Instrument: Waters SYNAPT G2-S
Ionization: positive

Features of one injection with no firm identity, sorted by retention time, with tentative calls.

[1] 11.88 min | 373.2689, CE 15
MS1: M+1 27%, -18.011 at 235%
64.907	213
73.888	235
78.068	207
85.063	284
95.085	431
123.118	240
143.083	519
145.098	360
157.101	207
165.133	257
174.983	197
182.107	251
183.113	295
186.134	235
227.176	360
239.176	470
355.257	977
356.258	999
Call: Ion formula probably C19H37N2O5+. The call may need more than this one scan.
Peaks: 355.257 C19H35N2O4+ loss of H2O; 183.113 C9H15N2O2+; 157.101 C12H13+; 145.098 C6H13N2O2+; 143.083 C11H11+; 95.085 C7H11+; 85.063 C5H9O+

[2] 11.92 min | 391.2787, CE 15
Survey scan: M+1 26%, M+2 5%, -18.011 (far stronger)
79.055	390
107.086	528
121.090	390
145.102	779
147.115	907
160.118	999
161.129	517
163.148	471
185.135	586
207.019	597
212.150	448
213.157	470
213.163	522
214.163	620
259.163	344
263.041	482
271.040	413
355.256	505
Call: Ion formula probably C24H39O4+. The call may need more than this one scan. Much of the strong signal is not assigned to this ion.

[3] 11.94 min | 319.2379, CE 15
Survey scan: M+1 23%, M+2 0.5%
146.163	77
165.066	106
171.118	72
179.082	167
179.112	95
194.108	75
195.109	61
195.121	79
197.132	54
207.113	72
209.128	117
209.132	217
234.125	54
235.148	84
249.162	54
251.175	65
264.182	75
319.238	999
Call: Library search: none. Candidate ion formulas, none certain: C19H31N2O2+ 0.17. Neutral losses: C5H8 to 251.175. Small ions: 146.163 C7H20N3+.

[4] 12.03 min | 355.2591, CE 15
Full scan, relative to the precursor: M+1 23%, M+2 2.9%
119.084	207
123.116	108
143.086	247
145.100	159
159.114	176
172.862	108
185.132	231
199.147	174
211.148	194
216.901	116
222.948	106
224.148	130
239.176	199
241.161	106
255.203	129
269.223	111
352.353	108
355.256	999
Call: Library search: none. Candidate ion formulas, none certain: C19H35N2O4+ 0.42; C24H35O2+ 0.11.

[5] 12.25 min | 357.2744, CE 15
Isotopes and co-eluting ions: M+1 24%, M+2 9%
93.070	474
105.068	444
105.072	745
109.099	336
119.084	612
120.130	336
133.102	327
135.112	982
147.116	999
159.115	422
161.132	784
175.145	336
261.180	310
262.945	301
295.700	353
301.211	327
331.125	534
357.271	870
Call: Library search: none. Candidate ion formulas, none certain: C19H37N2O4+ 0.43. Neutral losses: C4H8 to 301.211. Small ions: 93.070 C7H9+.

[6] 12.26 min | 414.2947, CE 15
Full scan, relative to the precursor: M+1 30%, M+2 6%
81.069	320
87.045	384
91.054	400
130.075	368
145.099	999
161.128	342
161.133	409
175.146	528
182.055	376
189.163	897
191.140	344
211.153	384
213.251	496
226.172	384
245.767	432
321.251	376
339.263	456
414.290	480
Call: Ion formula C26H40NO3+; adduct and structure open. Possibly formed in the source. Much of the strong signal is not assigned to this ion.

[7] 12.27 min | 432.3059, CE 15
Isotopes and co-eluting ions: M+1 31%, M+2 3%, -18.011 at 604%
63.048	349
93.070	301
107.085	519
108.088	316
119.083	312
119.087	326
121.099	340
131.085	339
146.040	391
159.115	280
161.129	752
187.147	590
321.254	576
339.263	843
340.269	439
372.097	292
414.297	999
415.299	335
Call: Ion formula probably C26H42NO4+. Possibly formed in the source.
Peaks: 414.297 C26H40NO3+ loss of H2O; 339.263 C24H35O+ loss of C2H7NO3; 321.254 C24H33+; 187.147 C14H19+; 159.115 C12H15+; 131.085 C10H11+; 121.099 C9H13+; 119.087 C9H11+; 107.085 C8H11+; 93.070 C7H9+

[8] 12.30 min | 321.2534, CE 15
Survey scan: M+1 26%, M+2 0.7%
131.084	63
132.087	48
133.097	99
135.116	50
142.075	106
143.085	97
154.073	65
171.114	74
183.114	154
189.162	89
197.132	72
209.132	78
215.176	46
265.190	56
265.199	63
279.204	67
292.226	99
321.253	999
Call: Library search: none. Candidate ion formulas, none certain: C19H33N2O2+ 0.46. Neutral losses: C3H6 to 279.204, C4H8 to 265.190.

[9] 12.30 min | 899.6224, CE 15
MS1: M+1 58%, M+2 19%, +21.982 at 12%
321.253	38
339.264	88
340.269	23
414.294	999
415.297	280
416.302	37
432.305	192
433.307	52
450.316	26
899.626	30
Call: Ion formula C52H87N2O10+; adduct and structure open. This scan alone may not settle the call.
Chance of each structure for C26H43NO5 [2M+H]+: glycodeoxycholic acid, CC(CCC(=O)NCC(=O)O)C1CCC2C3CCC4CC(O)CCC4(C)C3CC(O)C12C (0.30); Glycoursodeoxycholic acid, CC(CCC(=O)NCC(=O)O)C1CCC2C3C(O)CC4CC(O)CCC4(C)C3CCC12C (0.26); Glycohyodeoxycholic acid, CC(CCC(=O)NCC(=O)O)C1CCC2C3CC(O)C4CC(O)CCC4(C)C3CCC12C (0.04); something else (0.40)

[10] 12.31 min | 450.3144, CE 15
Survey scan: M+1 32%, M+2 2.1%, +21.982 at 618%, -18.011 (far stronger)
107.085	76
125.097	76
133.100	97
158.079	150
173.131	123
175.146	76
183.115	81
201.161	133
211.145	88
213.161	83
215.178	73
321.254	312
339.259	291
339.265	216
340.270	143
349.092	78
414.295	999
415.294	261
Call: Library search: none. No confident formula. Neutral losses: 2 H2O to 414.295. Small ions: 125.097 C8H13O+.

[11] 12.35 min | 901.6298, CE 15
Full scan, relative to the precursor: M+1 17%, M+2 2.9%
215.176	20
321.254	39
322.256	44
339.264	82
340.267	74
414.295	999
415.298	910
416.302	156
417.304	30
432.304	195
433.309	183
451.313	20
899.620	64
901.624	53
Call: Ion formula probably C52H87N2O10+. The selected precursor is its M+2 isotope peak.

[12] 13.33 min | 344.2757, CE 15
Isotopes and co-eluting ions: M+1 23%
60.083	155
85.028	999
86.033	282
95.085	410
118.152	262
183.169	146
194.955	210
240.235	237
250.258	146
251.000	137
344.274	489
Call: Ion formula probably C19H38NO4+.

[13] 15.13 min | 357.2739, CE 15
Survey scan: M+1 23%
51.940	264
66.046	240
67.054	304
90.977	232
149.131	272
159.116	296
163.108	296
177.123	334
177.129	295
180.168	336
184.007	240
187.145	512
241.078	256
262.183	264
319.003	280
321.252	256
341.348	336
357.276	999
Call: Ion formula C24H37O2+; adduct and structure open. Possibly formed in the source. Much of the strong signal is not assigned to this ion.

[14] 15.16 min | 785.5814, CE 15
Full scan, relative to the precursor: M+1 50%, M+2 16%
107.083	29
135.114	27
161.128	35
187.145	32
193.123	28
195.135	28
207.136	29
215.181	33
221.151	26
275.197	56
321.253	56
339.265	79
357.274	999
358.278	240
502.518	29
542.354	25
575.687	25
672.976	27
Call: Ion formula C48H81O8+; adduct and structure open. This scan alone may not settle the call.
Chance of each structure for C24H40O4 [2M+H]+: Hyodeoxycholic acid, CC(CCC(=O)O)C1CCC2C3CC(O)C4CC(O)CCC4(C)C3CCC12C (0.30); ChenoDeoxyCholic acid, CC(CCC(=O)O)C1CCC2C3C(O)CC4CC(O)CCC4(C)C3CCC12C (0.11); CC(CCC(=O)O)C1CCC2C3CCC4CC(O)CCC4(C)C3C(O)CC12C (0.03); something else (0.56)
Peaks: 357.274 C24H37O2+; 339.265 C24H35O+; 321.253 C24H33+; 275.197 C18H27O2+

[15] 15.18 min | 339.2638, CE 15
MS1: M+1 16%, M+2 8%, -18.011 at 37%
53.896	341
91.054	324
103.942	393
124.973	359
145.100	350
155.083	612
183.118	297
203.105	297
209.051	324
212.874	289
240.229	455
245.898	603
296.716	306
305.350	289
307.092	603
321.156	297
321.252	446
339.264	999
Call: Ion formula C24H35O+; adduct and structure open. Possibly formed in the source. Much of the strong signal is not assigned to this ion.
